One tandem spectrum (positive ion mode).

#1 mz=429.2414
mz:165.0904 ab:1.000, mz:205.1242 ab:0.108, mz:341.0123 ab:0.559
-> Reads as siloxane background ion. A better scan would help confirm this. (p = 0.93). Retention time: 315 s.

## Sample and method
Organism: Mus musculus
Sample metadata: health: control; enos background: +/+; material: plasma; genotype: db/m
Dataset: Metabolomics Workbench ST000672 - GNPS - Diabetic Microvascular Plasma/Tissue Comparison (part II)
